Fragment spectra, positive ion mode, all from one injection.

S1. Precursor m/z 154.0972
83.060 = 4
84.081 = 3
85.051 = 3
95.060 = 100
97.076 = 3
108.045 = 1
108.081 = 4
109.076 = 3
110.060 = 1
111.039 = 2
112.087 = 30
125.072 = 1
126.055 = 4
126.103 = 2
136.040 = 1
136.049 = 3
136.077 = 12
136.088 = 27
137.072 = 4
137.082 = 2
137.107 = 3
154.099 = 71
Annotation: Losses from the precursor: H2O to 136.088, C2H2O to 112.087. Formula candidates: C7H12N3O+ (57% of fragment height). Top candidate: [M+H]+ of C7H11N3O. Under C7H12N3O+: main product ions: 112.087 C5H10N3+, 95.060 C5H7N2+. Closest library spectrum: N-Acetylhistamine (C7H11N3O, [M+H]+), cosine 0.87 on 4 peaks; too weak to name it. Observed at 0.4 min.

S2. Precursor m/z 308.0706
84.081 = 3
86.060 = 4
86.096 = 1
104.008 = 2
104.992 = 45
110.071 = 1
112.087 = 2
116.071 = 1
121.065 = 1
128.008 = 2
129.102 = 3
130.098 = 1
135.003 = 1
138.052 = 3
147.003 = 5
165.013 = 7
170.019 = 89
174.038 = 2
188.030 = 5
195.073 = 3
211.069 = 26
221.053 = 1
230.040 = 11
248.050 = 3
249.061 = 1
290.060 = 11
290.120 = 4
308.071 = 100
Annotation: Losses from the precursor: H2O to 290.060, C8H13NO5 to 104.992. Formula candidates: C9H14N3O9+ (86% of fragment height). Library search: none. Observed at 0.4 min.

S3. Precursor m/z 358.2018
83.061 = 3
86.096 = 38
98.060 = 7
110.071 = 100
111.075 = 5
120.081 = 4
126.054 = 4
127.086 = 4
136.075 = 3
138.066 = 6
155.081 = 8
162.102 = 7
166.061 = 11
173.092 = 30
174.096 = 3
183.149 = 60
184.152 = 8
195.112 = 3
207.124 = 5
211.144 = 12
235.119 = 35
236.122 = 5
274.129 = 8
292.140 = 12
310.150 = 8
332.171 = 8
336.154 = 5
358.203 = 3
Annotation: Low-mass fragments fit 162.102 C9H12N3+, 155.081 C7H11N2O2+, 138.066 C6H8N3O+, 110.071 C5H8N3+, 98.060 C5H8NO+, 86.096 C5H12N+. Commonly read as 110.071 (histidine immonium), 86.096 (leucine or isoleucine immonium), though other structures fit. No confident formula. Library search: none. Observed at 1.7 min.

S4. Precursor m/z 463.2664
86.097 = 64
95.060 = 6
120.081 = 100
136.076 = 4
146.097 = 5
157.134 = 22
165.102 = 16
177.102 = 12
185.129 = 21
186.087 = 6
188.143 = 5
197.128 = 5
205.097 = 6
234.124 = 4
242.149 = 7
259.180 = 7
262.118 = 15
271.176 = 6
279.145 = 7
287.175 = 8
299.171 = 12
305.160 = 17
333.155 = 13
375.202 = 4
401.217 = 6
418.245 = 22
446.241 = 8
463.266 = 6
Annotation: Tentative composition C22H35N6O5+. Likely class: Carboxylic acids and derivatives. Observed at 1.9 min.
Peak assignments: 86.097 C5H12N+; 95.060 C5H7N2+; 120.081 C8H10N+; 136.076 C8H10NO+; 146.097 C10H12N+; 157.134 C8H17N2O+; 165.102 C9H13N2O+; 177.102 C10H13N2O+; 185.129 C9H17N2O2+; 186.087 C7H12N3O3+; 188.143 C13H18N+; 197.128 C10H17N2O2+; 205.097 C11H13N2O2+; 242.149 C11H20N3O3+; 259.180 C16H23N2O+; 262.118 C13H16N3O3+; 271.176 C12H23N4O3+; 279.145 C13H19N4O3+; 287.175 C17H23N2O2+; 299.171 C13H23N4O4+; 305.160 C15H21N4O3+; 333.155 C16H21N4O4+; 375.202 C19H27N4O4+ (loss of C3H8N2O); 401.217 C21H29N4O4+ (loss of CH6N2O); 418.245 C21H32N5O4+ (loss of CH3NO); 446.241 C22H32N5O5+ (loss of NH3); 463.266 C22H35N6O5+ (precursor)

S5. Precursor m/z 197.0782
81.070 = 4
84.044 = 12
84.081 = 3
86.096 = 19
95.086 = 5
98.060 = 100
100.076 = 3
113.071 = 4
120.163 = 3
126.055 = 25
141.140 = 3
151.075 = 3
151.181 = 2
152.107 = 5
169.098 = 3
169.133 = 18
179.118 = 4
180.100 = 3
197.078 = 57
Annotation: No confident formula. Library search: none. Observed at 2.0 min.

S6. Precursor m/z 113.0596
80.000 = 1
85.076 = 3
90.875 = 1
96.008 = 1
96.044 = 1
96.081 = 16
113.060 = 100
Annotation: Ion C6H9O2+, likely [M+H]+ of C6H8O2; structure open. Observed at 2.2 min.

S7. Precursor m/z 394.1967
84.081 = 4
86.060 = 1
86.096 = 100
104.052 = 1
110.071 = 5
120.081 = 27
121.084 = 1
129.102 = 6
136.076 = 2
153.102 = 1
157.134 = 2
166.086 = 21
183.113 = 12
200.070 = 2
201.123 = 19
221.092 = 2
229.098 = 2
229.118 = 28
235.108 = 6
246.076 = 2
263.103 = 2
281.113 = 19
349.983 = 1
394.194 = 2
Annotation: Ion C19H28N3O6+, likely [M+H]+ of C19H27N3O6; structure open. Observed at 2.2 min.
Candidates for C19H27N3O6 [M+H]+, with the chance of each: Ile-Asp-Phe, CCC(C)C(N)C(=O)NC(CC(=O)O)C(=O)NC(Cc1ccccc1)C(=O)O: 0.30; Leu-Asp-Phe, CC(C)CC(N)C(=O)NC(CC(=O)O)C(=O)NC(Cc1ccccc1)C(=O)O: 0.12; none of these: 0.58
Peak assignments: 84.081 C5H10N+; 86.096 C5H12N+; 110.071 C5H8N3+; 120.081 C8H10N+; 129.102 C6H13N2O+; 166.086 C9H12NO2+; 183.113 C9H15N2O2+; 201.123 C9H17N2O3+; 229.118 C10H17N2O4+; 235.108 C12H15N2O3+; 281.113 C13H17N2O5+; 394.194 C19H28N3O6+ (precursor)

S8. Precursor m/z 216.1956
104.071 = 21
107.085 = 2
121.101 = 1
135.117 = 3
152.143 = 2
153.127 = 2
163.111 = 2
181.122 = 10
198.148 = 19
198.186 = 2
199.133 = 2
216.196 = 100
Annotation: Tentative composition C12H26NO2+. Observed at 2.8 min.

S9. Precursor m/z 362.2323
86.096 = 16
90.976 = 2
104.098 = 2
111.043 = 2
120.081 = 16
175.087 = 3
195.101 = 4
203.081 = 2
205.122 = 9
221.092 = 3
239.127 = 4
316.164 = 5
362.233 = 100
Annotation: Tentative composition C21H32NO4+. Observed at 3.1 min.
Peak assignments: 86.096 C5H12N+; 111.043 C6H7O2+; 120.081 C8H10N+; 195.101 C11H15O3+; 205.122 C13H17O2+; 239.127 C13H19O4+; 362.233 C21H32NO4+ (precursor)

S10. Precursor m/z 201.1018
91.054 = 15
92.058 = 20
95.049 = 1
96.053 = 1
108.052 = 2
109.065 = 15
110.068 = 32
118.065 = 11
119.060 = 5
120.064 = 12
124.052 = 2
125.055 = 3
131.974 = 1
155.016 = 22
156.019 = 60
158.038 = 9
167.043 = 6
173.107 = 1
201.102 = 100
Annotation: Ion formula C12H13N2O+; adduct and structure open. This scan alone may not settle the call. Some main peaks are unassigned, so the spectrum may be mixed. Observed at 3.2 min.

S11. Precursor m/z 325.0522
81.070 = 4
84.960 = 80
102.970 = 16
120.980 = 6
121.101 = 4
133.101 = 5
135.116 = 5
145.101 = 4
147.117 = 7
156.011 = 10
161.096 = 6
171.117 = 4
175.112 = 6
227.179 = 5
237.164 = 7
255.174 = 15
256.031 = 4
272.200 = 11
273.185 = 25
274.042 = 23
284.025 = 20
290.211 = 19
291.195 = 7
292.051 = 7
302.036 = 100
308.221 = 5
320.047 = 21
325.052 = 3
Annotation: No confident formula. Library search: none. Observed at 3.3 min.

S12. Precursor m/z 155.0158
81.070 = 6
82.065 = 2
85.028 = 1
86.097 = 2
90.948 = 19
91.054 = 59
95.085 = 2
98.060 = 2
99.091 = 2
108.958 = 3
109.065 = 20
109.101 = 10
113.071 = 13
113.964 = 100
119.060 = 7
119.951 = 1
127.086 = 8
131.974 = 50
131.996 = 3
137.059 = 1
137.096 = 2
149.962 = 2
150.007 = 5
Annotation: Ion formula C7H7O2S+; adduct and structure open. Some main peaks are unassigned, so the spectrum may be mixed. Observed at 3.3 min.

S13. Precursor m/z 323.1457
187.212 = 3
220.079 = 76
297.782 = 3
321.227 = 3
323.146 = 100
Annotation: Ion formula C15H24NaO6+; adduct and structure open. Another ion of the same compound would help confirm this. Observed at 3.6 min.

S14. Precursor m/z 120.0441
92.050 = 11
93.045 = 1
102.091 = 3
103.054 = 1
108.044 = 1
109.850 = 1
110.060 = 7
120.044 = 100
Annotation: Likely 4-aminobenzoic acid, Nc1ccc(C(=O)O)cc1 (C7H7NO2, [M+H-H2O]+). Likely class: Benzene and substituted derivatives. Observed at 3.7 min.
Candidates for C7H7NO2 [M+H-H2O]+, with the chance of each: 4-aminobenzoic acid, Nc1ccc(C(=O)O)cc1: 0.87; none of these: 0.13
Peak assignments: 92.050 C6H6N+ (loss of CO); 120.044 C7H6NO+ (precursor)

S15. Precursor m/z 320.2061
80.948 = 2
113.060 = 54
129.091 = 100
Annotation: Tentative composition C15H30NO6+. Observed at 4.4 min.
Peak assignments: 113.060 C6H9O2+; 129.091 C7H13O2+

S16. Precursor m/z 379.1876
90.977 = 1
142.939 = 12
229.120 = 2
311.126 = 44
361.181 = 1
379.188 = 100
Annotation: Tentative composition C22H28NaO4+. This scan alone may not settle the call. Observed at 4.6 min.
Peak assignments: 229.120 C13H18NaO2+; 311.126 C17H20NaO4+ (loss of C5H8); 379.188 C22H28NaO4+ (precursor)

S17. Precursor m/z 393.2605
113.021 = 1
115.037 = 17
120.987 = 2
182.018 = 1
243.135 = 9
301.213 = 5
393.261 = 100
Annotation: Ion C21H38NaO5+, likely [M+Na]+ of C21H38O5; structure open. Likely class: Fatty Acyls. This scan alone may not settle the call. Observed at 4.9 min.
Candidates for C21H38O5 [M+Na]+, with the chance of each: 2-(2,3-dihydroxypropoxy)octadeca-9,12-dienoic acid, CCCCCC=CCC=CCCCCCCC(OCC(O)CO)C(=O)O: 0.10; 3-(2,3-dihydroxypropoxy)octadeca-9,12-dienoic acid, CCCCCC=CCC=CCCCCCC(CC(=O)O)OCC(O)CO: 0.06; 2,3-dihydroxypropyl (9Z,12Z)-octadeca-9,12-dieneperoxoate, CCCCCC=CCC=CCCCCCCCC(=O)OOCC(O)CO: 0.04; none of these: 0.80
Peak assignments: 113.021 C3H6NaO3+; 115.037 C3H8NaO3+; 301.213 C18H30NaO2+ (loss of C3H8O3); 393.261 C21H38NaO5+ (precursor)

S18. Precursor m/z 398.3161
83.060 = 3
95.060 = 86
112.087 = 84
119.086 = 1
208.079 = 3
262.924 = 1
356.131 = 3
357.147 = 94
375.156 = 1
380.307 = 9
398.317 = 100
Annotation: Ion C25H40N3O+, likely [M+H]+ of C25H39N3O; structure open. Likely class: Fatty Acyls. Observed at 4.9 min.
Peak assignments: 95.060 C5H7N2+; 112.087 C5H10N3+; 380.307 C25H38N3+ (loss of H2O); 398.317 C25H40N3O+ (precursor)

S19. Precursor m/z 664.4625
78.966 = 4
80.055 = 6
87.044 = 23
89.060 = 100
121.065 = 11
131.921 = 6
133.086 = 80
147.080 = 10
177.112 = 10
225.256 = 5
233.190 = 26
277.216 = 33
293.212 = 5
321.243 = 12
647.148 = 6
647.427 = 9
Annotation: Ion C34H66NO11+, likely [M+NH4]+ of C34H62O11; structure open. Observed at 5.2 min.
Candidates for C34H62O11 [M+NH4]+, with the chance of each: Oxtoxynol-10, CC(C)(C)CC(C)(C)c1ccc(OCCOCCOCCOCCOCCOCCOCCOCCOCCOCCO)cc1: 0.28; CCCCCCCCc1ccc(OCCOCCOCCOCCOCCOCCOCCOCCOCCOCCO)cc1: 0.10; none of these: 0.62
Peak assignments: 87.044 C4H7O2+; 89.060 C4H9O2+; 121.065 C8H9O+; 133.086 C6H13O3+; 147.080 C10H11O+; 177.112 C8H17O4+; 233.190 C16H25O+; 277.216 C18H29O2+; 293.212 C18H29O3+; 321.243 C20H33O3+

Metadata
Source: Homo sapiens
MS platform: Q Exactive
Study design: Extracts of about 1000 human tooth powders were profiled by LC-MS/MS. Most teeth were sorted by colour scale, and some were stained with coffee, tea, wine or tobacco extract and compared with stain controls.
Material: tooth powder
Method: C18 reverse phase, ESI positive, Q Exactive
Clinical group: no disease reported
Extract: methanol-water (1:1)
Title: phase2 1000 teeth
MassIVE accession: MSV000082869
